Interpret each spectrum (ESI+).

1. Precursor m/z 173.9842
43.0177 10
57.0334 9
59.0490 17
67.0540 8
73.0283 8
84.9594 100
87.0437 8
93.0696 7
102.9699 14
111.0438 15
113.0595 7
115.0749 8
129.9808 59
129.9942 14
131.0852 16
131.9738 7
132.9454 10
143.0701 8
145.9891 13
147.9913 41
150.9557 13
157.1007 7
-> Precursor loses CO to 145.9891, CO2 to 129.9942. Fragments with one fitting formula: 43.0177 C2H3O+. No confident formula. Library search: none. tR 20.7 min.

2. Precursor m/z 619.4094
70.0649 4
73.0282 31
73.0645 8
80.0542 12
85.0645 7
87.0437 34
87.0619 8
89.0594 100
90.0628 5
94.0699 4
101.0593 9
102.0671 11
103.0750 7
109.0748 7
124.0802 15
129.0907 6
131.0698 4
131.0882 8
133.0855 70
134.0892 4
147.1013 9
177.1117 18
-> Fragments with one fitting formula: 147.1013 C7H15O3+, 133.0855 C6H13O3+, 129.0907 C7H13O2+, 103.0750 C5H11O2+, 101.0593 C5H9O2+, 89.0594 C4H9O2+, 87.0437 C4H7O2+, 85.0645 C5H9O+, 73.0645 C4H9O+, 73.0282 C3H5O2+. Often a marker: 133.0855 (polyethylene glycol unit), 89.0594 (polyethylene glycol unit); isomers are possible. No confident formula. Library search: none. tR 20.7 min.

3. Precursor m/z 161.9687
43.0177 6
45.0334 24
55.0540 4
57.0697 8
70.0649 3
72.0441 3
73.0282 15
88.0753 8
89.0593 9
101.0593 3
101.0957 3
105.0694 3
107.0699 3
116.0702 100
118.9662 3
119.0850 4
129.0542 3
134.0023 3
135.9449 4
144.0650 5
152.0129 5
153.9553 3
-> No confident formula. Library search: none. tR 20.7 min.

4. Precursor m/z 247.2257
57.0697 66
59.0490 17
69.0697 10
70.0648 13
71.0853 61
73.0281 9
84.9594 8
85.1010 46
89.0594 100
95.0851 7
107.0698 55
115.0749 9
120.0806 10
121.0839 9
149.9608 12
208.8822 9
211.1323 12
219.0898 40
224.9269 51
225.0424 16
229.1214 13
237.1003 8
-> Fragments with one fitting formula: 107.0698 C4H11O3+, 89.0594 C4H9O2+, 85.1010 C6H13+, 71.0853 C5H11+, 59.0490 C3H7O+, 57.0697 C4H9+. Often a marker: 89.0594 (polyethylene glycol unit); isomers are possible. No confident formula. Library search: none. tR 20.7 min.

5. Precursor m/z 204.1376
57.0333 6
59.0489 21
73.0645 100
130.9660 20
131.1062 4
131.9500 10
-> Ion formula probably C13H18NO+. tR 20.7 min.
Peaks: 73.0645 C4H9O+ loss of C9H9N; 59.0489 C3H7O+ loss of C10H11N; 57.0333 C3H5O+ loss of C10H13N

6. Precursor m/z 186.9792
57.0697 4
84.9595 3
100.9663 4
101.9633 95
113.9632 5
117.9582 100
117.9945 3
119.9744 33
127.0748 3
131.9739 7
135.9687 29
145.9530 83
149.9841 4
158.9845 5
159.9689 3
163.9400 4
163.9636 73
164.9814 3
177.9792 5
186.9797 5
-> Likely inorganic or metal-containing ion. tR 20.7 min.

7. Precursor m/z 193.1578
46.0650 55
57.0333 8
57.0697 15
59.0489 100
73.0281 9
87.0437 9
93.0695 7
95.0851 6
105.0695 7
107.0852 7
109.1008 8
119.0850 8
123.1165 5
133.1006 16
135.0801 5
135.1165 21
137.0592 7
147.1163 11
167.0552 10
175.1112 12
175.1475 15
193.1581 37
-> Ion C13H21O+, likely [M+H]+ of C13H20O; structure open. tR 20.7 min.
Peaks: 193.1581 precursor; 175.1475 C13H19+ loss of H2O; 147.1163 C11H15+ loss of C2H6O; 135.1165 C10H15+ loss of C3H6O; 135.0801 C9H11O+ loss of C4H10; 133.1006 C10H13+ loss of C3H8O; 123.1165 C9H15+ loss of C4H6O; 119.0850 C9H11+ loss of C4H10O; 109.1008 C8H13+ loss of C5H8O; 107.0852 C8H11+ loss of C5H10O; 105.0695 C8H9+ loss of C5H12O; 95.0851 C7H11+ loss of C6H10O; 93.0695 C7H9+ loss of C6H12O; 59.0489 C3H7O+ loss of C10H14; 57.0697 C4H9+ loss of C9H12O; 57.0333 C3H5O+ loss of C10H16

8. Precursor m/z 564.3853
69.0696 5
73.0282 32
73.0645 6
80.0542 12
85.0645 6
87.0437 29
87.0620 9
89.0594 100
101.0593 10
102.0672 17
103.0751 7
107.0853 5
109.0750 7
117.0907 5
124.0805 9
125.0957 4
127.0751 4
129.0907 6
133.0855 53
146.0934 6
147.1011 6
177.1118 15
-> Fragments with one fitting formula: 147.1011 C7H15O3+, 133.0855 C6H13O3+, 129.0907 C7H13O2+, 117.0907 C6H13O2+, 107.0853 C8H11+, 103.0751 C5H11O2+, 101.0593 C5H9O2+, 89.0594 C4H9O2+, 87.0437 C4H7O2+, 85.0645 C5H9O+, 73.0645 C4H9O+, 73.0282 C3H5O2+. Often a marker: 133.0855 (polyethylene glycol unit), 89.0594 (polyethylene glycol unit); isomers are possible. Formula candidates: C30H55NNaO7+ (83% of fragment height). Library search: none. tR 20.8 min.

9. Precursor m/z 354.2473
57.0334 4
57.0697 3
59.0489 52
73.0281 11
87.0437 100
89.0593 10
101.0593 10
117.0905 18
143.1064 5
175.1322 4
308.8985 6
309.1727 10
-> Ion C16H36NO7+, likely [M+NH4]+ of C16H32O7; structure open. tR 20.8 min.
Peaks: 143.1064 C8H15O2+; 117.0905 C6H13O2+; 101.0593 C5H9O2+; 89.0593 C4H9O2+; 87.0437 C4H7O2+; 73.0281 C3H5O2+; 59.0489 C3H7O+

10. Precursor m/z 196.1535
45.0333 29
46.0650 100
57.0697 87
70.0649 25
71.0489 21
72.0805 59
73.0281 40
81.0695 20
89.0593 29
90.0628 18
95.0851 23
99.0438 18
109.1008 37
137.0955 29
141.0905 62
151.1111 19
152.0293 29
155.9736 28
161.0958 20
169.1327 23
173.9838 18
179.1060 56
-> Ion formula probably C8H22NO4+. The call may need more than this one scan. tR 20.8 min.
Peaks: 99.0438 C5H7O2+ loss of C3H15NO2; 95.0851 C7H11+ loss of CH11NO4; 89.0593 C4H9O2+ loss of C4H13NO2; 81.0695 C6H9+ loss of C2H13NO4; 73.0281 C3H5O2+ loss of C5H17NO2; 71.0489 C4H7O+ loss of C4H15NO3; 57.0697 C4H9+ loss of C4H13NO4; 45.0333 C2H5O+ loss of C6H17NO3

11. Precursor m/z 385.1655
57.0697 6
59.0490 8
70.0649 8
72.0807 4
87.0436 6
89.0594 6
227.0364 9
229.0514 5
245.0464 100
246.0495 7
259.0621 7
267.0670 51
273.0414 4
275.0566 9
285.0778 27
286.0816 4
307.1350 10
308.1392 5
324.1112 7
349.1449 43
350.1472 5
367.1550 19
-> Precursor loses H2O to 367.1550, 2 H2O to 349.1449. Fragments with one fitting formula: 89.0594 C4H9O2+, 87.0436 C4H7O2+, 70.0649 C4H8N+, 59.0490 C3H7O+, 57.0697 C4H9+. Formula candidates: C20H22FN4O3+ (90% of fragment height); C22H26ClN2O2+ (85% of fragment height). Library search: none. tR 20.8 min.

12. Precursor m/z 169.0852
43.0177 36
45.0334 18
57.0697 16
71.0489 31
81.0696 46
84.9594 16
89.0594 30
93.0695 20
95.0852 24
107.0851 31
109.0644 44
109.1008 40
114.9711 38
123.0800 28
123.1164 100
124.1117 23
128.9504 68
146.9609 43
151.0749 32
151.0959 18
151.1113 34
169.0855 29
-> Ion C9H13O3+, likely [M+H]+ of C9H12O3; structure open. tR 20.8 min.
Peaks: 169.0855 precursor; 151.0749 C9H11O2+ loss of H2O; 123.0800 C8H11O+ loss of CH2O2; 109.0644 C7H9O+ loss of C2H4O2; 107.0851 C8H11+ loss of CH2O3; 95.0852 C7H11+ loss of C2H2O3; 93.0695 C7H9+ loss of C2H4O3; 89.0594 C4H9O2+ loss of C5H4O; 81.0696 C6H9+ loss of C3H4O3; 71.0489 C4H7O+ loss of C5H6O2; 57.0697 C4H9+ loss of C5H4O3; 45.0334 C2H5O+ loss of C7H8O2; 43.0177 C2H3O+ loss of C7H10O2

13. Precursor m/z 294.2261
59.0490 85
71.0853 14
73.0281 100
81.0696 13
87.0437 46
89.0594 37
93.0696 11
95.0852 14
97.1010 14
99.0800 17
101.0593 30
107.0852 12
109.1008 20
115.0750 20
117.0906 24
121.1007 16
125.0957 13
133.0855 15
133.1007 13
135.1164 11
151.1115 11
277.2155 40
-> Ion C14H32NO5+, likely [M+NH4]+ of C14H28O5; structure open. tR 20.8 min.
Peaks: 151.1115 C10H15O+ loss of C4H17NO4; 135.1164 C10H15+ loss of C4H17NO5; 133.1007 C10H13+ loss of C4H19NO5; 133.0855 C6H13O3+ loss of C8H19NO2; 125.0957 C8H13O+ loss of C6H19NO4; 121.1007 C9H13+ loss of C5H19NO5; 117.0906 C6H13O2+ loss of C8H19NO3; 115.0750 C6H11O2+ loss of C8H21NO3; 109.1008 C8H13+ loss of C6H19NO5; 107.0852 C8H11+ loss of C6H21NO5; 101.0593 C5H9O2+ loss of C9H23NO3; 99.0800 C6H11O+ loss of C8H21NO4; 97.1010 C7H13+ loss of C7H19NO5; 95.0852 C7H11+ loss of C7H21NO5; 93.0696 C7H9+; 89.0594 C4H9O2+; 87.0437 C4H7O2+; 81.0696 C6H9+; 73.0281 C3H5O2+; 71.0853 C5H11+; 59.0490 C3H7O+

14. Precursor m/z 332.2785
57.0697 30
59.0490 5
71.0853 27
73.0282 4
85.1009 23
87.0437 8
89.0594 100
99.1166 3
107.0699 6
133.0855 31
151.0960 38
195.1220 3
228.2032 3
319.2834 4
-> Ion formula probably C18H38NO4+. This ion alone may not settle the call. tR 20.8 min.
Peaks: 151.0960 C6H15O4+ loss of C12H23N; 107.0699 C4H11O3+; 87.0437 C4H7O2+; 85.1009 C6H13+; 71.0853 C5H11+; 59.0490 C3H7O+; 57.0697 C4H9+

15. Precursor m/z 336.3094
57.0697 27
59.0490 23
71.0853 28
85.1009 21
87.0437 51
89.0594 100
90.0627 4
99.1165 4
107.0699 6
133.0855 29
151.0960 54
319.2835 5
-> [M+NH4]+ of C18H38O4; a weak lead is Triethylene Glycol Monododecyl Ether, CCCCCCCCCCCCOCCOCCOCCO or something close to it. tR 20.8 min.
Candidates for C18H38O4 [M+NH4]+, with the chance of each: Triethylene Glycol Monododecyl Ether, CCCCCCCCCCCCOCCOCCOCCO (50%); none of these (50%)
Peaks: 319.2835 C18H39O4+ loss of NH3; 151.0960 C6H15O4+ loss of C12H27N; 107.0699 C4H11O3+; 87.0437 C4H7O2+; 85.1009 C6H13+; 71.0853 C5H11+; 59.0490 C3H7O+; 57.0697 C4H9+

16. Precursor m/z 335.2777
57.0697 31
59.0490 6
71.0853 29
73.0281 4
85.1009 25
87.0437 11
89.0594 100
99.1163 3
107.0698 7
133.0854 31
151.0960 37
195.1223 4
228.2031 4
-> [M+H]+ of C18H38O5; a weak lead is 2-[2-[2-(2-decoxyethoxy)ethoxy]ethoxy]ethanol, CCCCCCCCCCOCCOCCOCCOCCO or something close to it. tR 20.9 min.
Candidates for C18H38O5 [M+H]+, with the chance of each: 2-[2-[2-(2-decoxyethoxy)ethoxy]ethoxy]ethanol, CCCCCCCCCCOCCOCCOCCOCCO (68%); none of these (32%)
Peaks: 151.0960 C6H15O4+ loss of C12H24O; 107.0698 C4H11O3+; 87.0437 C4H7O2+; 85.1009 C6H13+; 73.0281 C3H5O2+; 71.0853 C5H11+; 59.0490 C3H7O+; 57.0697 C4H9+

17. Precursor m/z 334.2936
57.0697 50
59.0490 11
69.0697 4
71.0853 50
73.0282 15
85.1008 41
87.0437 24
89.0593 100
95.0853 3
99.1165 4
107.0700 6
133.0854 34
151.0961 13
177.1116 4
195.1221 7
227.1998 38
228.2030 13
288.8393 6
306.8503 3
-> Ion formula probably C18H40NO4+. tR 20.9 min.
Candidates for C18H36O4 [M+NH4]+, with the chance of each: 2-[2-(2-dodec-1-enoxyethoxy)ethoxy]ethanol, CCCCCCCCCCC=COCCOCCOCCO (25%); none of these (75%)
Peaks: 151.0961 C6H15O4+ loss of C12H25N; 107.0700 C4H11O3+; 99.1165 C7H15+; 87.0437 C4H7O2+; 85.1008 C6H13+; 73.0282 C3H5O2+; 71.0853 C5H11+; 59.0490 C3H7O+; 57.0697 C4H9+

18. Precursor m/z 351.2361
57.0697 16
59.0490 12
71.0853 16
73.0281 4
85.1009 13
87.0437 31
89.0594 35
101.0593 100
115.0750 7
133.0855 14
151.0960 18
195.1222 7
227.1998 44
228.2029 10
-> Ion C17H35O7+, likely [M+H]+ of C17H34O7; structure open. tR 20.9 min.
Peaks: 227.1998 C14H27O2+ loss of C3H8O5; 195.1222 C8H19O5+ loss of C9H16O2; 151.0960 C6H15O4+; 133.0855 C6H13O3+; 115.0750 C6H11O2+; 101.0593 C5H9O2+; 89.0594 C4H9O2+; 87.0437 C4H7O2+; 85.1009 C6H13+; 73.0281 C3H5O2+; 71.0853 C5H11+; 59.0490 C3H7O+; 57.0697 C4H9+

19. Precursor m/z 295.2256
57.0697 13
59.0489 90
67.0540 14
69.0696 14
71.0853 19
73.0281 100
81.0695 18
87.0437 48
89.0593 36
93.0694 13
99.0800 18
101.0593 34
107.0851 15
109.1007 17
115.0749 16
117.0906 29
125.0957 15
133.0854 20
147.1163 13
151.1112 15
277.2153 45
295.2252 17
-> Ion C18H31O3+, likely [M+H]+ of C18H30O3; structure open. tR 20.9 min.
Peaks: 295.2252 precursor; 277.2153 C18H29O2+ loss of H2O; 151.1112 C10H15O+ loss of C8H16O2; 147.1163 C11H15+ loss of C7H16O3; 125.0957 C8H13O+ loss of C10H18O2; 117.0906 C6H13O2+ loss of C12H18O; 115.0749 C6H11O2+ loss of C12H20O; 109.1007 C8H13+ loss of C10H18O3; 107.0851 C8H11+ loss of C10H20O3; 101.0593 C5H9O2+ loss of C13H22O; 99.0800 C6H11O+ loss of C12H20O2; 93.0694 C7H9+; 87.0437 C4H7O2+; 81.0695 C6H9+; 73.0281 C3H5O2+; 71.0853 C5H11+; 69.0696 C5H9+; 67.0540 C5H7+; 59.0489 C3H7O+; 57.0697 C4H9+

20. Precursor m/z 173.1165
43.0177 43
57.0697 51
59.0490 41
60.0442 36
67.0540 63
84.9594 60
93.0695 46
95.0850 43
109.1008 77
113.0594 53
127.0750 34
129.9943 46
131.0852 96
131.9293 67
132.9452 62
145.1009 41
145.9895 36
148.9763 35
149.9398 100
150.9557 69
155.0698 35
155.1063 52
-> Ion C9H17O3+, likely [M+H]+ of C9H16O3; structure open. tR 20.9 min.

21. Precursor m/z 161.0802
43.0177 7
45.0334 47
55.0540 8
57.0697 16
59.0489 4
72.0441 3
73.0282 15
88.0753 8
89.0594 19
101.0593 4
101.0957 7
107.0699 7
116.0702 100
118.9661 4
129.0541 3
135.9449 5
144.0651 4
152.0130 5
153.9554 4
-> Ion C7H13O4+, likely [M+H]+ of C7H12O4; structure open. Some main peaks are unassigned, so the spectrum may be mixed. tR 20.9 min.

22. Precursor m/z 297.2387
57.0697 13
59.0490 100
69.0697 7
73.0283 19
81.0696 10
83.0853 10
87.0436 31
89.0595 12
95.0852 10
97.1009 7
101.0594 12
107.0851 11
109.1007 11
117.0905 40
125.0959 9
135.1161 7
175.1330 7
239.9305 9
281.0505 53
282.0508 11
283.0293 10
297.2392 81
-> Ion formula probably C16H34NaO3+. This ion alone may not settle the call. tR 21.0 min.
Peaks: 297.2392 precursor; 175.1330 C9H19O3+ loss of C7H15Na; 135.1161 C10H15+ loss of C6H19NaO3; 125.0959 C8H13O+ loss of C8H21NaO2; 117.0905 C6H13O2+ loss of C10H21NaO; 109.1007 C8H13+ loss of C8H21NaO3; 107.0851 C8H11+ loss of C8H23NaO3; 101.0594 C5H9O2+ loss of C11H25NaO; 97.1009 C7H13+; 95.0852 C7H11+; 87.0436 C4H7O2+; 83.0853 C6H11+; 81.0696 C6H9+; 73.0283 C3H5O2+; 69.0697 C5H9+; 59.0490 C3H7O+; 57.0697 C4H9+

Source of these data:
Sample origin: Archangium primigenium
Instrument: Orbitrap Fusion
Method: Orbitrap Fusion
Title: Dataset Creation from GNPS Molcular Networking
Tags: Archangium
Accession: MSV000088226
